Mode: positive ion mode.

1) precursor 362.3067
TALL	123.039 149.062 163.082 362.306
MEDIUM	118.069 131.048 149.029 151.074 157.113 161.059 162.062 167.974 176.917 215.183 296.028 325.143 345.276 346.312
The ion is C23H40NO2+. A better scan would help confirm this. RT 266 s.

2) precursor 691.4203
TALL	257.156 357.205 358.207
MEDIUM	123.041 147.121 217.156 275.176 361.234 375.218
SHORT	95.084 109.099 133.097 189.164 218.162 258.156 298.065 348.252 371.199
Best ion formula, uncertain: C40H60NaO8+. A better scan would help confirm this. Estimated probability 0.52. RT 287 s.
Peak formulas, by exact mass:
  123.041 C5H8NaO2+
  357.205 C22H29O4+
  375.218 C22H31O5+

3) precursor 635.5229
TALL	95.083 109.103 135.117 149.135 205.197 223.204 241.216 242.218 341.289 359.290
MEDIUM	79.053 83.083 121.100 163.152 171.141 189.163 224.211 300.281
Best ion formula, uncertain: C39H71O6+. RT 315 s.

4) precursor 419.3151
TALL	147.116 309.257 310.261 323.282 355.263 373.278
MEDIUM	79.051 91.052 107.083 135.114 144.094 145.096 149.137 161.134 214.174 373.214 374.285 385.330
The ion is C26H43O4+. Some main peaks are unassigned, so the spectrum may be mixed. RT 315 s.

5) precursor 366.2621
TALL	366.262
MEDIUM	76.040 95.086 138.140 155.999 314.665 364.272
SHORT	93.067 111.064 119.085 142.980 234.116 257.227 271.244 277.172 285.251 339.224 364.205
Best ion formula, uncertain: C19H37NNaO4+. This ion alone may not settle the call. RT 318 s.

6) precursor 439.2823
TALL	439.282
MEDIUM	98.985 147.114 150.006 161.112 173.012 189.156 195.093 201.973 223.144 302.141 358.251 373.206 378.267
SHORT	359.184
Best ion formula, uncertain: C26H40NaO4+. This ion alone may not settle the call. RT 323 s.

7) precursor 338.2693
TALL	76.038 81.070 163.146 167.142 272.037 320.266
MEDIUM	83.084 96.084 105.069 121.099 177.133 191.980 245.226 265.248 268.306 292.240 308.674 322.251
Likely formula C20H35NO3 ([M+H]+, ion C20H36NO3+). Class: Carboxylic acids and derivatives. Estimated probability 0.79. RT 334 s.
Peak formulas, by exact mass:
  76.038 C2H6NO2+
  81.070 C6H9+
  105.069 C8H9+
  163.146 C12H19+
  167.142 C11H19O+
  245.226 C18H29+ (C2H7NO3 lost)
  292.240 C19H32O2+•
  322.251 C20H34O3+•

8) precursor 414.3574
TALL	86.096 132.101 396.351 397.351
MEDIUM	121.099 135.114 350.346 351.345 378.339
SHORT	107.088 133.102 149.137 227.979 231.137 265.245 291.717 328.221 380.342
The ion is C24H48NO4+. Class: Carboxylic acids and derivatives. A better scan would help confirm this. Estimated probability 0.96. RT 336 s.
Peak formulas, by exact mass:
  86.096 C5H12N+
  132.101 C6H14NO2+

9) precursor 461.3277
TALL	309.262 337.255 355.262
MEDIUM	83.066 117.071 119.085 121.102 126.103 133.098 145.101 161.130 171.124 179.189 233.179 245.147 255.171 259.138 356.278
Best ion formula, uncertain: C28H45O5+. RT 337 s.

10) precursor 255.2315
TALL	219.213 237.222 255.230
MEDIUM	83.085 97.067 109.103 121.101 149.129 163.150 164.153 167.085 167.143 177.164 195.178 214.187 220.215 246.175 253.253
Likely formula C16H30O2 ([M+H]+, ion C16H31O2+). RT 340 s.

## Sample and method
Source: Homo sapiens
Acquired on: maXis
Study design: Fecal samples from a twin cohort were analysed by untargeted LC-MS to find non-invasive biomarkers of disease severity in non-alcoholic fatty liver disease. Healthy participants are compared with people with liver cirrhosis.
Extract: methanol-water (1:1)
Method: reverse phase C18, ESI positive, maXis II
Material: feces
Clinical group: healthy
Project: twin study
Keywords: fecal, NAFLD, twins
